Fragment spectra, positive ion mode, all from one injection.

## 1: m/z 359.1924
56.038  5.08% / 68.050  12.95% (C4H6N+) / 70.065  4.94% (C4H8N+) /
80.960  5.20% / 86.061  94.29% (C4H8NO+) / 86.097  25.93% (C5H12N+) /
101.075  4.75% / 114.889  5.01% / 115.992  5.29% /
136.093  5.78% / 143.118  9.58% (C7H15N2O+) / 189.087  100.00% (C7H13N2O4+ (C8H14N2O2 lost)) /
269.288  6.10%
Assignment: C15H27N4O6+; most likely C15H26N4O6 as [M+H]+. No structure assigned. Class: Carboxylic acids and derivatives. This scan alone may not settle the call. (p = 0.92). RT 4.4 min.
Possible structures for C15H26N4O6 [M+H]+ (probability): 9% CC(C)CC(NC(=O)CN)C(=O)N1CC(O)CC1C(=O)NCC(=O)O (in silico) | 4% CCC(C)C(NC(=O)CN)C(=O)N1CC(O)CC1C(=O)NCC(=O)O (in silico) | 87% not listed

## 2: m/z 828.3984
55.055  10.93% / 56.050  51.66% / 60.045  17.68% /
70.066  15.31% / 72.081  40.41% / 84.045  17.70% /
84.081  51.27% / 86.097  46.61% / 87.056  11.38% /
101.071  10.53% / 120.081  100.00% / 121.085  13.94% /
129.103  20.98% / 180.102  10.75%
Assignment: By mass alone: 129.103 C6H13N2O+, 120.081 C8H10N+, 101.071 C4H9N2O+, 87.056 C3H7N2O+, 86.097 C5H12N+, 84.081 C5H10N+, 84.045 C4H6NO+, 72.081 C4H10N+, 70.066 C4H8N+, 60.045 C2H6NO+, 56.050 C3H6N+, 55.055 C4H7+. RT 5.1 min.

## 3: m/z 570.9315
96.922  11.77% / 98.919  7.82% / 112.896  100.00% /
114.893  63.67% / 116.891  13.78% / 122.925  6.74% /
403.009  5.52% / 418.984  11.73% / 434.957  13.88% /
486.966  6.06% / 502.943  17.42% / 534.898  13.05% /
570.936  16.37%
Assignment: Reads as inorganic or metal-containing ion. (p = 0.65). RT 0.8 min.

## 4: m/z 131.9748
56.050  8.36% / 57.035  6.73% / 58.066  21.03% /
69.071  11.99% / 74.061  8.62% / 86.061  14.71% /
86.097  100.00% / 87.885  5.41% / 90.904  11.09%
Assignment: No annotation. RT 0.4 min.

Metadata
Instrument: Q Exactive
Preparation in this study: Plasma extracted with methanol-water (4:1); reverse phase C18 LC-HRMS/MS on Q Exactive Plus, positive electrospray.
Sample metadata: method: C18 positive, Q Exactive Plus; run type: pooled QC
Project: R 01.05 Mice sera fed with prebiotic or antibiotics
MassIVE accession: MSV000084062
